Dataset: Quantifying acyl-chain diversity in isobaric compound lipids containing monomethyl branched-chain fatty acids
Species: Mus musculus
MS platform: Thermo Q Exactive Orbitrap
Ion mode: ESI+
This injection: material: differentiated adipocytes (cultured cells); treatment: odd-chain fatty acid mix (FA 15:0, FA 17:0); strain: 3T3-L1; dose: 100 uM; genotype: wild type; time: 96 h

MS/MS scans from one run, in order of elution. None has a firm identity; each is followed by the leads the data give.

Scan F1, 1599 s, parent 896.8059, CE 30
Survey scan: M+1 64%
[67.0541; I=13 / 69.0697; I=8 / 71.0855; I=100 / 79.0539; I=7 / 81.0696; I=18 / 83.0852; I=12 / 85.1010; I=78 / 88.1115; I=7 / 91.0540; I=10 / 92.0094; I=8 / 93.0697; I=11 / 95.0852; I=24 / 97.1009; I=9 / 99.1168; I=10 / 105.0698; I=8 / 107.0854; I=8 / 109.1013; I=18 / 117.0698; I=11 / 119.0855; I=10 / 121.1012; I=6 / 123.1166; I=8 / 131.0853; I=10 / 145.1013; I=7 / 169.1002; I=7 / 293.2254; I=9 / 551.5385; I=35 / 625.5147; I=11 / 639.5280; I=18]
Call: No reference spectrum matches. Formula: undetermined. Small ions: 145.1013 C11H13+, 131.0853 C10H11+, 123.1166 C9H15+, 121.1012 C9H13+, 119.0855 C9H11+, 117.0698 C9H9+, 109.1013 C8H13+, 107.0854 C8H11+, 105.0698 C8H9+, 99.1168 C7H15+, 97.1009 C7H13+, 95.0852 C7H11+, 93.0697 C7H9+, 91.0540 C7H7+, 88.1115 C5H14N+, 85.1010 C6H13+, 83.0852 C6H11+, 81.0696 C6H9+, 79.0539 C6H7+, 71.0855 C5H11+, 69.0697 C5H9+, 67.0541 C5H7+.

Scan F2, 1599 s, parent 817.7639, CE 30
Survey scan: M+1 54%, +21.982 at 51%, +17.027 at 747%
[57.0336; I=31 "C3H5O+" / 57.0700; I=90 "C4H9+" / 67.0541; I=23 "C5H7+" / 69.0698; I=82 "C5H9+" / 71.0855; I=100 "C5H11+" / 81.0696; I=23 "C6H9+" / 83.0853; I=69 "C6H11+" / 85.1009; I=81 "C6H13+" / 95.0856; I=25 "C7H11+" / 97.1011; I=70 "C7H13+" / 109.1009; I=26 "C8H13+" / 111.1166; I=33 "C8H15+" / 121.1016; I=18 "C9H13+" / 135.1161; I=13 "C10H15+" / 136.8679; I=13 / 360.7208; I=13 / 563.5394; I=34 "C37H71O3+"]
Call: Tentative composition C53H101O5+.

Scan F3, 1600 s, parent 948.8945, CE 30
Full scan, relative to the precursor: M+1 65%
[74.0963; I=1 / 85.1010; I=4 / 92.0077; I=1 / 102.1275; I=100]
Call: Tentative composition C60H118NO6+.

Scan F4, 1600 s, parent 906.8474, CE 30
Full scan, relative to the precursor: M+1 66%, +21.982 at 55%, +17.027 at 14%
[74.0963; I=35 / 88.1118; I=100 / 92.0073; I=33 / 95.0856; I=15 "C7H11+" / 102.1279; I=42 / 150.0976; I=9 / 152.0214; I=8 / 209.2385; I=10 / 215.9416; I=11 / 372.4551; I=9 / 601.0670; I=11]
Call: Tentative composition C57H112NO6+.

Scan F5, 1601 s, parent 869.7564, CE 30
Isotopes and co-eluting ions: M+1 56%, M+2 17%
[67.0541; I=10 "C5H7+" / 69.0698; I=10 "C5H9+" / 71.0854; I=19 "C5H11+" / 81.0699; I=18 "C6H9+" / 83.0854; I=17 "C6H11+" / 85.1007; I=13 "C6H13+" / 92.0113; I=15 / 95.0852; I=23 "C7H11+" / 97.1010; I=10 "C7H13+" / 109.1010; I=13 "C8H13+" / 111.1170; I=4 "C8H15+" / 121.1005; I=5 "C9H13+" / 123.1164; I=7 "C9H15+" / 135.1165; I=7 "C10H15+" / 281.0897; I=4 / 297.2859; I=4 / 345.4244; I=4 / 563.4966; I=10 / 565.5170; I=10 / 577.5151; I=13 "C35H70NaO4+" / 585.4827; I=10 "C36H66NaO4+" / 587.4957; I=14 / 591.5329; I=9 / 599.4984; I=14 "C37H68NaO4+" / 601.5173; I=9 / 613.5137; I=22 "C38H70NaO4+" / 835.6580; I=4 / 869.7498; I=100 "C54H102NaO6+ (precursor)"]
Call: Ion C54H102NaO6+, likely [M+Na]+ of C54H102O6; structure open. Likely class: Glycerolipids.

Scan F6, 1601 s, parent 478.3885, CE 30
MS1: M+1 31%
[88.1118; I=100 "C5H14N+"]
Call: Tentative composition C29H52NO4+. Likely class: Steroids and steroid derivatives. A better scan would help confirm this.

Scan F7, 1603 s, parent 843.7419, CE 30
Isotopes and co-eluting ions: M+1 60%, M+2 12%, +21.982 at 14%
[67.0541; I=8 "C5H7+" / 69.0696; I=6 "C5H9+" / 71.0854; I=30 "C5H11+" / 81.0698; I=14 "C6H9+" / 83.0854; I=16 "C6H11+" / 85.1011; I=23 "C6H13+" / 92.0086; I=14 / 95.0853; I=32 "C7H11+" / 97.1011; I=15 "C7H13+" / 109.1010; I=14 "C8H13+" / 123.1165; I=8 "C9H15+" / 239.2371; I=7 "C16H31O+" / 316.8704; I=4 / 485.0980; I=4 / 537.4761; I=4 / 551.5035; I=20 "C35H67O4+" / 559.4680; I=7 "C34H64NaO4+" / 565.5167; I=31 / 568.5270; I=5 / 573.4857; I=18 "C35H66NaO4+" / 587.5041; I=34 / 601.5101; I=5 / 814.8201; I=4 / 843.7351; I=100 "C52H100NaO6+ (precursor)"]
Call: Tentative composition C52H100NaO6+. Likely class: Glycerolipids.

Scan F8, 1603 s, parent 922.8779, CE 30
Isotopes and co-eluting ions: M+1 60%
[74.0961; I=10 / 85.1009; I=4 "C6H13+" / 92.0073; I=1 / 102.1275; I=100]
Call: Tentative composition C58H116NO6+.

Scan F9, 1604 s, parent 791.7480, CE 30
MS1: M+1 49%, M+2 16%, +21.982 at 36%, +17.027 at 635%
[55.0545; I=9 "C4H7+" / 57.0337; I=37 "C3H5O+" / 57.0700; I=100 "C4H9+" / 67.0543; I=9 "C5H7+" / 69.0699; I=31 "C5H9+" / 71.0853; I=96 "C5H11+" / 81.0699; I=13 "C6H9+" / 83.0854; I=28 "C6H11+" / 85.1009; I=64 "C6H13+" / 92.0077; I=32 / 92.0132; I=11 / 95.0854; I=14 "C7H11+" / 97.0953; I=5 / 97.1008; I=24 "C7H13+" / 99.1172; I=5 "C7H15+" / 109.1011; I=10 "C8H13+" / 111.1171; I=10 "C8H15+" / 121.1011; I=6 "C9H13+" / 123.1166; I=6 "C9H15+" / 171.0382; I=5 / 225.2226; I=5 / 357.1230; I=4 / 509.4969; I=5 / 535.5072; I=13 "C35H67O3+" / 537.5226; I=6 "C35H69O3+" / 549.4854; I=7 "C35H65O4+" / 694.7613; I=6]
Call: Tentative composition C51H99O5+.

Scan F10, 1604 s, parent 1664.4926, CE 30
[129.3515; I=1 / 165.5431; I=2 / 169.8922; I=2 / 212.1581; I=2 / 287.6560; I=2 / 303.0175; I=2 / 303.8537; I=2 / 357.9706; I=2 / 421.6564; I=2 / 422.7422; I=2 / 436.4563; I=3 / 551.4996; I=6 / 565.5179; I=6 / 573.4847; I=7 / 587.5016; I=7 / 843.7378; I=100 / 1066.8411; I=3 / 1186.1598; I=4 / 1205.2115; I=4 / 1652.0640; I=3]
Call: Tentative composition C104H200NaO12+. Another ion of the same compound would help confirm this. Some main peaks are unassigned, so the spectrum may be mixed.

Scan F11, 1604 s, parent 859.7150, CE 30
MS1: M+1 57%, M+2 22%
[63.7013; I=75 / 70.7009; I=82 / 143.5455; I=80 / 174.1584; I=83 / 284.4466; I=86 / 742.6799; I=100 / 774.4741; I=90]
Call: Composition C52H100KO6+; not identified further. Another ion of the same compound would help confirm this. Some main peaks are unassigned, so the spectrum may be mixed.

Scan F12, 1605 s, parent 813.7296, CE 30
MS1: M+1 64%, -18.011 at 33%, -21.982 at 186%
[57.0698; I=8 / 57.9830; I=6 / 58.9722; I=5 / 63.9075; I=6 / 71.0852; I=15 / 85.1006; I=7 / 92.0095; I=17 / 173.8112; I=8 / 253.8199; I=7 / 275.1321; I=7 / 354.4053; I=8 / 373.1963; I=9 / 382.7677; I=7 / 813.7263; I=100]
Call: Composition C51H98NaO5+; not identified further. Another ion of the same compound would help confirm this.

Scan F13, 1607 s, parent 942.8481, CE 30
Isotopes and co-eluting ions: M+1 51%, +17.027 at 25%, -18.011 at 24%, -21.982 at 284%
[67.0542; I=35 "C5H7+" / 69.0699; I=36 "C5H9+" / 81.0698; I=100 "C6H9+" / 83.0852; I=59 "C6H11+" / 95.0853; I=88 "C7H11+" / 107.0855; I=35 "C8H11+" / 135.1165; I=60 "C10H15+" / 212.1505; I=37 / 591.5284; I=60 / 655.5620; I=85]
Call: Tentative composition C60H112NO6+.
Possible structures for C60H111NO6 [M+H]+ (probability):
CCCCCCCCC=CCCCCCCCC(=O)OCCN(CCOC(=O)CCCCCCCC=CCCCCCCCC)CCOC(=O)CCCCCCCC=CCCCCCCCC, p=0.30
not listed, p=0.70

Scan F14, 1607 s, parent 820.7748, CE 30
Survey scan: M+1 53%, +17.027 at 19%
[57.0700; I=31 "C4H9+" / 67.0541; I=21 "C5H7+" / 69.0698; I=30 "C5H9+" / 71.0855; I=31 "C5H11+" / 81.0698; I=37 "C6H9+" / 83.0852; I=35 "C6H11+" / 85.1010; I=22 "C6H13+" / 93.0698; I=7 "C7H9+" / 95.0852; I=46 "C7H11+" / 97.1009; I=24 "C7H13+" / 107.0851; I=5 "C8H11+" / 109.1010; I=29 "C8H13+" / 111.1164; I=9 "C8H15+" / 121.1007; I=19 "C9H13+" / 123.1165; I=14 "C9H15+" / 135.1165; I=18 "C10H15+" / 137.1323; I=8 "C10H17+" / 149.1325; I=6 "C11H17+" / 226.2515; I=8 "C15H32N+" / 237.2213; I=5 "C16H29O+" / 239.2366; I=5 "C16H31O+" / 240.2681; I=20 "C16H34N+" / 265.2523; I=5 "C18H33O+" / 537.4888; I=15 / 547.4678; I=11 / 549.4863; I=40 "C35H65O4+" / 563.5026; I=100 "C36H67O4+" / 577.5172; I=20 "C37H69O4+"]
Call: Tentative composition C52H102NO5+.

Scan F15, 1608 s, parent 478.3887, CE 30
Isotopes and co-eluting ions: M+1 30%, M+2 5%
[71.0854; I=1 / 88.1118; I=100 "C5H14N+"]
Call: Tentative composition C29H52NO4+.

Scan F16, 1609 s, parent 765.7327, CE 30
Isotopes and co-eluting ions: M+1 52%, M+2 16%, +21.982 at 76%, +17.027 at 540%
[57.0337; I=44 "C3H5O+" / 57.0700; I=99 "C4H9+" / 67.0543; I=5 "C5H7+" / 71.0855; I=100 "C5H11+" / 81.0698; I=6 "C6H9+" / 85.1010; I=64 "C6H13+" / 92.0110; I=21 / 95.0852; I=7 "C7H11+" / 99.1164; I=7 "C7H15+" / 102.1276; I=32 / 103.1304; I=5 / 139.1312; I=5 / 173.8919; I=5 / 323.8804; I=5 / 509.4888; I=9 / 537.5132; I=7 / 630.4366; I=6]
Call: Tentative composition C49H97O5+.

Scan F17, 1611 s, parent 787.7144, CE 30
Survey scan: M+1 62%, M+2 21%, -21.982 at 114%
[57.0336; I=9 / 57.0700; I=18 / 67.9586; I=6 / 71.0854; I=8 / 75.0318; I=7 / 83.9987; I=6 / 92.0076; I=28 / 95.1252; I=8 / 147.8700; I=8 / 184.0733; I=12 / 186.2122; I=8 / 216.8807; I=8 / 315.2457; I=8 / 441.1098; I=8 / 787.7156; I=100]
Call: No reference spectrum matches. Formula: undetermined. Small ions: 71.0854 C5H11+, 57.0700 C4H9+, 57.0336 C3H5O+.

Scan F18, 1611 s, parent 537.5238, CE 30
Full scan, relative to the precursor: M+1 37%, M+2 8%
[55.0544; I=2 / 57.0335; I=32 "C3H5O+" / 57.0700; I=100 "C4H9+" / 63.9447; I=1 / 67.0541; I=4 / 69.0699; I=6 "C5H9+" / 71.0854; I=87 "C5H11+" / 81.0698; I=7 "C6H9+" / 83.0852; I=6 "C6H11+" / 85.1009; I=62 "C6H13+" / 92.0048; I=1 / 92.0111; I=2 / 95.0852; I=12 "C7H11+" / 97.1007; I=5 "C7H13+" / 99.1164; I=6 "C7H15+" / 109.1008; I=6 "C8H13+" / 111.1165; I=2 / 123.1166; I=3 / 168.8570; I=1 / 185.9310; I=2 / 225.2208; I=1 / 239.2370; I=3 / 282.2795; I=2 / 350.6797; I=2 / 441.9814; I=1]
Call: Tentative composition C35H69O3+.

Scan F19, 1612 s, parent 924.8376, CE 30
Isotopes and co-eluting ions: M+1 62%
[67.0541; I=17 "C5H7+" / 69.0698; I=31 "C5H9+" / 71.0853; I=81 "C5H11+" / 75.0226; I=14 / 85.1008; I=76 "C6H13+" / 88.1118; I=19 "C5H14N+" / 92.0086; I=17 / 95.0852; I=26 "C7H11+" / 97.1009; I=18 "C7H13+" / 102.1275; I=100 "C6H16N+" / 106.9098; I=14 / 121.1007; I=16 "C9H13+" / 172.9304; I=14 / 184.7841; I=15 / 246.1292; I=15 / 291.2920; I=15 / 498.7272; I=16 / 577.5539; I=42 "C38H73O3+"]
Call: Tentative composition C60H110NO5+. Another ion of the same compound would help confirm this.
